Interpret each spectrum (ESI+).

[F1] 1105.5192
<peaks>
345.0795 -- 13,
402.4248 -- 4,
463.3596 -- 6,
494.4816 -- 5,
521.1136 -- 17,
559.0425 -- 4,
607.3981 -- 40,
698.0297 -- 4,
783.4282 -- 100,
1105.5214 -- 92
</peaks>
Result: Likely AzIII, CC1=C(O)C(=O)CC(OC2CC(C)(C)CC3C4=CCC5C6(C)CCC(OC7OC(C(=O)O)C(O)C(O)C7OC7OC(C(=O)O)C(O)C(O)C7OC7OC(C)C(O)C(O)C7O)C(C)(CO)C6CCC5(C)C4(C)CCC23C)O1 or a close isomer (C54H82O22, [M+Na]+). This ion alone may not settle the call. Retention time: 426 s.
Peaks:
m/z 1105.5214 precursor
m/z 463.3596 C32H47O2+
m/z 345.0795 C12H18NaO10+

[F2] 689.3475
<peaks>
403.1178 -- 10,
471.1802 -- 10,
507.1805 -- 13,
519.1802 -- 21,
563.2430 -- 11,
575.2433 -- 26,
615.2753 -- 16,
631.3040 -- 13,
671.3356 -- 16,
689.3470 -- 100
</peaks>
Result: Neutral losses: H2O to 671.3356. Formula candidates: C44H49O7+, score 0.64. Top candidate: [M+H]+ of C44H48O7. Assuming C44H49O7+: assigned ions: 671.3356 C44H47O6+, 631.3040 C41H43O6+, 615.2753 C40H39O6+, 575.2433 C37H35O6+, 563.2430 C36H35O6+, 519.1802 C33H27O6+, 507.1805 C32H27O6+, 471.1802 C29H27O6+, 403.1178 C24H19O6+. Retention time: 504 s.

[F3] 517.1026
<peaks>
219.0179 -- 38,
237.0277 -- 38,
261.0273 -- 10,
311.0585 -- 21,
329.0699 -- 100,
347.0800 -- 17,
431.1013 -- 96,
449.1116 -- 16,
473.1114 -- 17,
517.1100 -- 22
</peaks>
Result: Neutral losses: CO2 to 473.1114, C3H2O3 to 431.1013. Retention time: 295 s.

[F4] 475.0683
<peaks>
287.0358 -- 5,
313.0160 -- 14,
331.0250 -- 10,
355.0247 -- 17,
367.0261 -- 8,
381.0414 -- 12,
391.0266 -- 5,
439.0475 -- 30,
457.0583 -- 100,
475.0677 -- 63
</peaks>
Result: Neutral losses: H2O to 457.0583, 2 H2O to 439.0475, C6H10O5 to 313.0160. Retention time: 315 s.

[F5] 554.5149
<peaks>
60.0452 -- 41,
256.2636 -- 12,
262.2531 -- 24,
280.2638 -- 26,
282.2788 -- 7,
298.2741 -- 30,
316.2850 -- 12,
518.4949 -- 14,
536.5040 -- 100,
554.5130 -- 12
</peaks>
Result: Tentatively the lipid Cer 34:1;O3 (C34H67NO4, [M+H]+). Retention time: 481 s.
Peaks:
m/z 554.5130 precursor
m/z 536.5040 C34H66NO3+ (loss of H2O)
m/z 518.4949 C34H64NO2+ (loss of 2 H2O)
m/z 316.2850 C18H38NO3+
m/z 298.2741 C18H36NO2+
m/z 282.2788 C18H36NO+
m/z 280.2638 C18H34NO+
m/z 262.2531 C18H32N+
m/z 256.2636 C16H34NO+
m/z 60.0452 C2H6NO+

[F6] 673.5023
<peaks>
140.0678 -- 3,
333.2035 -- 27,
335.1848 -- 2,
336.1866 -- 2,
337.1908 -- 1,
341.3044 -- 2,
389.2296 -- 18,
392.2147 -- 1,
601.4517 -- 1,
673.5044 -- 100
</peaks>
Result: Tentative composition C39H70NaO7+. Retention time: 501 s.
Peaks:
m/z 673.5044 precursor
m/z 389.2296 C21H34NaO5+
m/z 341.3044 C21H41O3+
m/z 333.2035 C18H30NaO4+

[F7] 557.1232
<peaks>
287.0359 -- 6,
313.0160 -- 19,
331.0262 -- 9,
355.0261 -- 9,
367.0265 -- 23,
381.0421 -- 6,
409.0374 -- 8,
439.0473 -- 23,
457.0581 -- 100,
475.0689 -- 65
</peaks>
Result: Tentative composition C25H26NaO13+. This scan alone may not settle the call. Much of the strong signal is not assigned to this ion. Retention time: 315 s.

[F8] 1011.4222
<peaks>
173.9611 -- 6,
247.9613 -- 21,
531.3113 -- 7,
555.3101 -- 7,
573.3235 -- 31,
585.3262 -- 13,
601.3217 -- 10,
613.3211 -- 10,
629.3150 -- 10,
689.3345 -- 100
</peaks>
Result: Ion C50H68NaO20+, likely [2M+Na]+ of C25H34O10; structure open. This ion alone may not settle the call. Retention time: 399 s.

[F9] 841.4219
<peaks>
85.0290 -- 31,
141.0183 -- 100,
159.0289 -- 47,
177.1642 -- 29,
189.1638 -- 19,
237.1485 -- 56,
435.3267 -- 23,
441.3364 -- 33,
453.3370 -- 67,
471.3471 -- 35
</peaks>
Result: [M+H]+ of C42H64O17; a weak lead is CC12CCC3(C)C(=CCC4C5(C)CCC(OC6OC(C(=O)O)C(O)C(O)C6OC6OC(C(=O)O)C(O)C(O)C6O)C(C)(CO)C5CCC43C)C1CC(C)(C(=O)O)C(O)C2 or something close to it. Retention time: 382 s.
Peaks:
m/z 471.3471 C30H47O4+
m/z 453.3370 C30H45O3+
m/z 441.3364 C29H45O3+
m/z 435.3267 C30H43O2+
m/z 237.1485 C14H21O3+
m/z 189.1638 C14H21+
m/z 177.1642 C13H21+
m/z 159.0289 C6H7O5+
m/z 141.0183 C6H5O4+
m/z 85.0290 C4H5O2+

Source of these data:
Organism or sample type: Glycyrrhiza glabra
Acquired on: Orbitrap Fusion
Study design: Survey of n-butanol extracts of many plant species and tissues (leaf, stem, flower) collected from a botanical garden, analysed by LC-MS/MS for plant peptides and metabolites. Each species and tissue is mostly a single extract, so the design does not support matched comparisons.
Material: stem
Setting: botanical garden, adult live plants
Project: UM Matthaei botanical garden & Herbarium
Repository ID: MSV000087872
